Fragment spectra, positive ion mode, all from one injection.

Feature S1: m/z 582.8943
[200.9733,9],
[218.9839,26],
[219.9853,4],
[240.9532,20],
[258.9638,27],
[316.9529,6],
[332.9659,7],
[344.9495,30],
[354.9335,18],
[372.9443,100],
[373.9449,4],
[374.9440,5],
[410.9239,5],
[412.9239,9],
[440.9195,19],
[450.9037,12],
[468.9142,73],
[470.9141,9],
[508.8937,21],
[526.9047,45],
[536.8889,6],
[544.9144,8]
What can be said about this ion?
Reads as inorganic or metal-containing ion. Estimated probability 0.80. RT 0.6 min.

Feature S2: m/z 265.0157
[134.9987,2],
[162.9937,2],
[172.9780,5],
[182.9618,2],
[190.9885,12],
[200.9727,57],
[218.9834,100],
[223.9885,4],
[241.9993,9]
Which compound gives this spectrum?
Reads as metal adduct ion. Estimated probability 0.66. RT 0.6 min.

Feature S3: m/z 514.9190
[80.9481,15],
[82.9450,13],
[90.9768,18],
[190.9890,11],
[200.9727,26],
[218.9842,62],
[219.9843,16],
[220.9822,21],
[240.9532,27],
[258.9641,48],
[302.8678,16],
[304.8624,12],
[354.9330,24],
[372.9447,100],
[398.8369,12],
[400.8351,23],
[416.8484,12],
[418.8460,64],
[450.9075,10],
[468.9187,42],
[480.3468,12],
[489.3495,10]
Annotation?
Reads as inorganic or metal-containing ion. Estimated probability 0.65. RT 0.6 min.

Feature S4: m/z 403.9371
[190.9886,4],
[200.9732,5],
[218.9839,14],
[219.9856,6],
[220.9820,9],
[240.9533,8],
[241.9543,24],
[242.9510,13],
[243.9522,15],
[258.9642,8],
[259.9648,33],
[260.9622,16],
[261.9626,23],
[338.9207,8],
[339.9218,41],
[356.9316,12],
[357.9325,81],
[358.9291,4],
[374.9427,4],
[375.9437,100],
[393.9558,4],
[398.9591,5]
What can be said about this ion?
Reads as inorganic or metal-containing ion. Estimated probability 0.80. RT 0.6 min.

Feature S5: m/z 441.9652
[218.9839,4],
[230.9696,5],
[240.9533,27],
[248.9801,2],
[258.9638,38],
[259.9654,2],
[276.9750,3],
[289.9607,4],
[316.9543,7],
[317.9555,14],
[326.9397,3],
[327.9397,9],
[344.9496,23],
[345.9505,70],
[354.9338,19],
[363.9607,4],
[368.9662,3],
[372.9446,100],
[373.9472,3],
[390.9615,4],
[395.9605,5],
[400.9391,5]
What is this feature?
Reads as inorganic or metal-containing ion. Estimated probability 0.80. RT 0.6 min.

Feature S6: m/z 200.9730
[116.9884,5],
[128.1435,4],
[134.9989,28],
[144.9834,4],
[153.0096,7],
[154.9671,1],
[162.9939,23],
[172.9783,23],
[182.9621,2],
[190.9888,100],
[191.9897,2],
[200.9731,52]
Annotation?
Probably not a sample metabolite as such: calcium adduct ion, CaC8H3NO3+. Estimated probability 0.93. RT 0.6 min.

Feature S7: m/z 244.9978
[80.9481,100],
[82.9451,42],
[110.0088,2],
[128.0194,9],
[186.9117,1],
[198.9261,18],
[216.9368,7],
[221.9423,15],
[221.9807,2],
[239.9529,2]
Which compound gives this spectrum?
Reads as inorganic or metal-containing ion. Estimated probability 0.80. RT 0.6 min.

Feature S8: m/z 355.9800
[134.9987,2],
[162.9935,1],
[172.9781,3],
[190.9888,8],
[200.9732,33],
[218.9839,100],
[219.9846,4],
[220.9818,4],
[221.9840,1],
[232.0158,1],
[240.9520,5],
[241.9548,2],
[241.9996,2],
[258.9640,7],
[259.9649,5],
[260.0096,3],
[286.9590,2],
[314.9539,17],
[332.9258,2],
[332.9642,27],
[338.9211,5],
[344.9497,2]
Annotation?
Reads as inorganic or metal-containing ion. Estimated probability 0.80. RT 0.6 min.

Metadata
Organism or sample type: Pseudo-nitzschia cuspidata
Instrument: Q Exactive
This injection: treatment: jasmonic acid; method: Q Exactive
Project: 220420 PcuspJA EnvMetabOrbi
Accession: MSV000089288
